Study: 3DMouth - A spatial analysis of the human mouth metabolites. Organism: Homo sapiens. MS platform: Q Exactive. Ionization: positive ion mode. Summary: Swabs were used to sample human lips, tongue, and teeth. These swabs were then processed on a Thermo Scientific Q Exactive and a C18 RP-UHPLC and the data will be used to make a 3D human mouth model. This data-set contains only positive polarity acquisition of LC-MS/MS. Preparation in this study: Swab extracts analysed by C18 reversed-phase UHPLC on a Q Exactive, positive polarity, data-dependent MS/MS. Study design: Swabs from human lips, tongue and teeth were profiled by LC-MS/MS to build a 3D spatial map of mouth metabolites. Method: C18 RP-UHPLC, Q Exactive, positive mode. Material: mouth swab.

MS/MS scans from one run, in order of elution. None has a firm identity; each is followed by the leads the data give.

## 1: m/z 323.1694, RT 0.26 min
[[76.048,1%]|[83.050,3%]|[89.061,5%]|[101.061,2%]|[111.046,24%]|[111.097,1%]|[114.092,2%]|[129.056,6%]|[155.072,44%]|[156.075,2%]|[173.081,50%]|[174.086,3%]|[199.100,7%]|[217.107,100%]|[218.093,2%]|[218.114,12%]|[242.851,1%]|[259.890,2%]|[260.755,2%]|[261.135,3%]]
Likely bis[2-(2-hydroxyethoxy)ethyl] hexanedioate, O=C(CCCCC(=O)OCCOCCO)OCCOCCO (C14H26O8, [M+H]+). Likely class: Fatty Acyls. Estimated probability 0.74.
Ranked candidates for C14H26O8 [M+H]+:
74% bis[2-(2-hydroxyethoxy)ethyl] hexanedioate, O=C(CCCCC(=O)OCCOCCO)OCCOCCO
26% other
Annotated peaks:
89.061: C4H9O2+
111.046: C6H7O2+
129.056: C6H9O3+
173.081: C8H13O4+
217.107: C10H17O5+

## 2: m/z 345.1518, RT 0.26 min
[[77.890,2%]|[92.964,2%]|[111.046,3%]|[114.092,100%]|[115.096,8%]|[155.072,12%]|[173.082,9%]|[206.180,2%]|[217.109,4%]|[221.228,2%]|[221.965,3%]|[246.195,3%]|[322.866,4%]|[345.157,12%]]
Best ion formula, uncertain: C16H25O8+. This ion alone may not settle the call. Much of the strong signal is not assigned to this ion.

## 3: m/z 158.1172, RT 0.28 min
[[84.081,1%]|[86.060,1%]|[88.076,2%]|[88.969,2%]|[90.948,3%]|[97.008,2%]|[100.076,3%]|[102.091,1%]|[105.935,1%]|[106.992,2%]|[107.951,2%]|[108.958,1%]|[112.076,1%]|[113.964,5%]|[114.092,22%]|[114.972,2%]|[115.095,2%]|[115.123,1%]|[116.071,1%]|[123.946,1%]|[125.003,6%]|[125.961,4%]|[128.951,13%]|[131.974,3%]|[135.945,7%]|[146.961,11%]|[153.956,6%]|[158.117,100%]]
The ion is C8H16NO2+. This scan alone may not settle the call.

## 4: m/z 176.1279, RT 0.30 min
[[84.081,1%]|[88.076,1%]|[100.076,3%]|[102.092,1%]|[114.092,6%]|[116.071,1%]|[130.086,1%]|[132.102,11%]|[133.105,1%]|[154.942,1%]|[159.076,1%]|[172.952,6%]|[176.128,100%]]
Ion C8H18NO3+, likely [M+H]+ of C8H17NO3; structure open. Estimated probability 0.79.
Ranked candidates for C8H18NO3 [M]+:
10% 2-[4-(2-hydroxyethyl)morpholin-4-ium-4-yl]ethanol, OCC[N+]1(CCO)CCOCC1
90% other
Annotated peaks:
84.081: C5H10N+ (C3H8O3 lost)
88.076: C4H10NO+ (C4H8O2 lost)
100.076: C5H10NO+ (C3H8O2 lost)
102.092: C5H12NO+ (C3H6O2 lost)
114.092: C6H12NO+ (C2H6O2 lost)
116.071: C5H10NO2+ (C3H8O lost)
130.086: C6H12NO2+ (C2H6O lost)
132.102: C6H14NO2+ (C2H4O lost)
176.128: C8H18NO3+ (precursor)

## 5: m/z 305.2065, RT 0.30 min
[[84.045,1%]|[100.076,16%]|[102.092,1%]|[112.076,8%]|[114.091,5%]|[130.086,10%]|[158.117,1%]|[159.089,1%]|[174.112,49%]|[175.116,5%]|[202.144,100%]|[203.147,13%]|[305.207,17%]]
Candidate ion formulas, none certain: C14H29N2O5+ (score 0.58, explains 85%). If right, neutral C14H28N2O5, [M+H]+. Under C14H29N2O5+: assigned ions: 202.144 C10H20NO3+, 174.112 C8H16NO3+, 130.086 C6H12NO2+, 114.091 C6H12NO+, 112.076 C6H10NO+, 100.076 C5H10NO+. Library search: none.

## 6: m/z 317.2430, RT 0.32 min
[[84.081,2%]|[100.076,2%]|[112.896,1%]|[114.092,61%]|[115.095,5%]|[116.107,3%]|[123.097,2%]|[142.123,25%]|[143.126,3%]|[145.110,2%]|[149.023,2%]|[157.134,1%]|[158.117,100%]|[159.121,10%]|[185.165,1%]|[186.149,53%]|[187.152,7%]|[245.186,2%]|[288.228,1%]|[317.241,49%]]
Candidate ion formulas, none certain: C16H33N2O4+ (score 0.62, explains 77%). If right, neutral C16H32N2O4, [M+H]+. Under C16H33N2O4+: main product ions: 186.149 C10H20NO2+, 158.117 C8H16NO2+, 142.123 C8H16NO+, 114.092 C6H12NO+. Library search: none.

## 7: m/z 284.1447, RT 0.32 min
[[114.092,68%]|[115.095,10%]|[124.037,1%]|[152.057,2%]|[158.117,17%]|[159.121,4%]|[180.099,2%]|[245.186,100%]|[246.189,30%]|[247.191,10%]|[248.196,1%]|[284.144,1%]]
Best ion formula, uncertain: C12H23NNaO5+. This ion alone may not settle the call. Much of the strong signal is not assigned to this ion.

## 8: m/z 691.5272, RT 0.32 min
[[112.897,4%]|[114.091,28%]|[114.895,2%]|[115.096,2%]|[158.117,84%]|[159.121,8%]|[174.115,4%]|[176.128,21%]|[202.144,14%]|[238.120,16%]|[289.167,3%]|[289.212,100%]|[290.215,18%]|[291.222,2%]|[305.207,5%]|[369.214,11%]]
Reads as inorganic or metal-containing ion. This scan alone may not settle the call. Estimated probability 0.70.

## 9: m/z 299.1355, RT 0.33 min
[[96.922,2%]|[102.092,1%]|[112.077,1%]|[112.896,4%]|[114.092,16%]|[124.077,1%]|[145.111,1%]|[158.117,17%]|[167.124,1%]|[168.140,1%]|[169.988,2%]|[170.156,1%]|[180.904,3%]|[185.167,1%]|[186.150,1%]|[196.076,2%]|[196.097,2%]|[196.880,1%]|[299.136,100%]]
Precursor loses C2H8NO4P to 158.117. Fragments with one fitting formula: 168.140 C10H18NO+. No confident formula. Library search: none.

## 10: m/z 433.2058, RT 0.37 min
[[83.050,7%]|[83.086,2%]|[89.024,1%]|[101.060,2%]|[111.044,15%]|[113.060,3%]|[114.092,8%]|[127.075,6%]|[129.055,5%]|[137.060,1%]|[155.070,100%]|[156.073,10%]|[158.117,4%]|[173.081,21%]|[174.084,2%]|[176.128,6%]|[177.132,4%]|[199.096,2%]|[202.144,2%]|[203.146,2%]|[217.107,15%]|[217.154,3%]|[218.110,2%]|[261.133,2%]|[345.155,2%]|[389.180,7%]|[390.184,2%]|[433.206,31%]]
[M+H]+ of C20H32O10; best candidate, uncertain: 1,4,7,14,17,20-hexaoxacyclohexacosane-8,13,21,26-tetrone, O=C1CCCCC(=O)OCCOCCOC(=O)CCCCC(=O)OCCOCCO1. Likely class: Carboxylic acids and derivatives. Estimated probability 0.66.
Ranked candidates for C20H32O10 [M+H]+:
66% 1,4,7,14,17,20-hexaoxacyclohexacosane-8,13,21,26-tetrone, O=C1CCCCC(=O)OCCOCCOC(=O)CCCCC(=O)OCCOCCO1
34% other
Annotated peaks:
83.050: C5H7O+
111.044: C6H7O2+
127.075: C7H11O2+
129.055: C6H9O3+
173.081: C8H13O4+
217.107: C10H17O5+
389.180: C18H29O9+ (C2H4O lost)
433.206: C20H33O10+ (precursor)

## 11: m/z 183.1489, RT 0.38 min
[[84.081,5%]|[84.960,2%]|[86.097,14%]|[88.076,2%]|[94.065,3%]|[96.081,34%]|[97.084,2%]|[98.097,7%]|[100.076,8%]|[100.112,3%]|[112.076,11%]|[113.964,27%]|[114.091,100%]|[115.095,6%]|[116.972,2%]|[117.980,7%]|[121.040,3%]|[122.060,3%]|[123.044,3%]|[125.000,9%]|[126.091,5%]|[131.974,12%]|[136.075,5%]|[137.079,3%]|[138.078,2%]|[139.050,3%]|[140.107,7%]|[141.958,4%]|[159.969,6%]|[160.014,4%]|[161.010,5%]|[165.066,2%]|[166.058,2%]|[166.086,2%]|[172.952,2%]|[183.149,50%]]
Ion C10H19N2O+, likely [M+H]+ of C10H18N2O; structure open. Estimated probability 0.77.
Annotated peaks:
84.081: C5H10N+ (C5H9NO lost)
86.097: C5H12N+ (C5H7NO lost)
96.081: C6H10N+ (C4H9NO lost)
98.097: C6H12N+ (C4H7NO lost)
100.076: C5H10NO+ (C5H9N lost)
112.076: C6H10NO+ (C4H9N lost)
114.091: C6H12NO+ (C4H7N lost)
126.091: C7H12NO+ (C3H7N lost)
140.107: C8H14NO+ (C2H5N lost)
183.149: C10H19N2O+ (precursor)

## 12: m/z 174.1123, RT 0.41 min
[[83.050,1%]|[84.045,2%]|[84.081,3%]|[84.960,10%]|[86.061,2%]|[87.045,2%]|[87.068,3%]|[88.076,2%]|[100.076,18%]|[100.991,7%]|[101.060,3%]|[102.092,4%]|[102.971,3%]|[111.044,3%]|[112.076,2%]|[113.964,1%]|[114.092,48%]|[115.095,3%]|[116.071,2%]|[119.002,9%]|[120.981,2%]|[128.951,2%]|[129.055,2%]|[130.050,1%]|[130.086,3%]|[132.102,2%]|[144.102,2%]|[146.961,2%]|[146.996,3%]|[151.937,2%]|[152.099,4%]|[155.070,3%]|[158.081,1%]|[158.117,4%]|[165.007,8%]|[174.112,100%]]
Ion C8H16NO3+, likely [M+H]+ of C8H15NO3; structure open. Estimated probability 0.85.
Annotated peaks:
84.045: C4H6NO+ (C4H10O2 lost)
84.081: C5H10N+ (C3H6O3 lost)
87.045: C4H7O2+ (C4H9NO lost)
88.076: C4H10NO+ (C4H6O2 lost)
100.076: C5H10NO+ (C3H6O2 lost)
101.060: C5H9O2+ (C3H7NO lost)
102.092: C5H12NO+ (C3H4O2 lost)
111.044: C6H7O2+ (C2H9NO lost)
112.076: C6H10NO+ (C2H6O2 lost)
114.092: C6H12NO+ (C2H4O2 lost)
116.071: C5H10NO2+ (C3H6O lost)
129.055: C6H9O3+ (C2H7N lost)
130.086: C6H12NO2+ (C2H4O lost)
132.102: C6H14NO2+ (C2H2O lost)
144.102: C7H14NO2+ (CH2O lost)
174.112: C8H16NO3+ (precursor)

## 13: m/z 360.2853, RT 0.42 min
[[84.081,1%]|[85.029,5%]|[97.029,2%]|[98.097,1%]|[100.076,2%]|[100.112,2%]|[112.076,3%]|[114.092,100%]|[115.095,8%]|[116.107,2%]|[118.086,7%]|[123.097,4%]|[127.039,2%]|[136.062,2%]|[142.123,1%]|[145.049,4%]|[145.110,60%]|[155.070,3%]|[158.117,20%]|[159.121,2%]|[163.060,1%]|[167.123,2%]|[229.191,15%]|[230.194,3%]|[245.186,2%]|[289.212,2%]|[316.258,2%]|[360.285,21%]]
Best ion formula, uncertain: C18H38N3O4+. Estimated probability 0.53.
Annotated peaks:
85.029: C4H5O2+
114.092: C6H12NO+
118.086: C5H12NO2+
158.117: C8H16NO2+
229.191: C12H25N2O2+
360.285: C18H38N3O4+ (precursor)

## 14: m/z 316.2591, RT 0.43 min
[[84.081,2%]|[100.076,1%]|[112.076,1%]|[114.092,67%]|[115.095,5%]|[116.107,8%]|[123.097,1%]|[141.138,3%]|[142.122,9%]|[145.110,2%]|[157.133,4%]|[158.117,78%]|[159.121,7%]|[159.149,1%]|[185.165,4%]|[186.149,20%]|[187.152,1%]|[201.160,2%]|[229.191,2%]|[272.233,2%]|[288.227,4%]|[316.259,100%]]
Candidate ion formulas, none certain: C16H34N3O3+ (score 0.21, explains 87%). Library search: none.

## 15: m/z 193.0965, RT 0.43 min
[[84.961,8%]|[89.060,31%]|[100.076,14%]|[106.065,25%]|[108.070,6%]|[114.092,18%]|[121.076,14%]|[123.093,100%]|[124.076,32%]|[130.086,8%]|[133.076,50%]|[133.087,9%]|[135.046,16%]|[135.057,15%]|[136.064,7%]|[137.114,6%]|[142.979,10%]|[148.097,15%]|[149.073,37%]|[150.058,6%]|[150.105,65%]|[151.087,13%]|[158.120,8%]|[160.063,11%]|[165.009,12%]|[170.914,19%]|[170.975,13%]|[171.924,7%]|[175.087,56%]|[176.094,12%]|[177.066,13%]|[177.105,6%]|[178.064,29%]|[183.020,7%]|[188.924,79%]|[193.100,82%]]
Ion C10H13N2O2+, likely [M+H]+ of C10H12N2O2; structure open. Estimated probability 0.88.
Annotated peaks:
100.076: C5H10NO+ (C5H3NO lost)
106.065: C7H8N+ (C3H5NO2 lost)
121.076: C7H9N2+ (C3H4O2 lost)
123.093: C7H11N2+ (C3H2O2 lost)
124.076: C7H10NO+ (C3H3NO lost)
133.076: C8H9N2+ (C2H4O2 lost)
135.046: C8H7O2+ (C2H6N2 lost)
135.057: C7H7N2O+ (C3H6O lost)
149.073: C8H9N2O+ (C2H4O lost)
151.087: C8H11N2O+ (C2H2O lost)
175.087: C10H11N2O+ (H2O lost)
177.066: C9H9N2O2+ (CH4 lost)
193.100: C10H13N2O2+ (precursor)

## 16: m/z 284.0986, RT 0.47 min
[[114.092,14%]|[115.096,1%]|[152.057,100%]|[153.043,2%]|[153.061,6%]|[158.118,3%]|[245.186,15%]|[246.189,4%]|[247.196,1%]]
Ion C10H14N5O5+, likely [M+H]+ of C10H13N5O5; structure open. Estimated probability 0.73.
Ranked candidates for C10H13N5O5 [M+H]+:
37% Guanosine, Nc1nc2c(ncn2C2OC(CO)C(O)C2O)c(=O)[nH]1
63% other
Annotated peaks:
114.092: C6H12NO+
152.057: C5H6N5O+
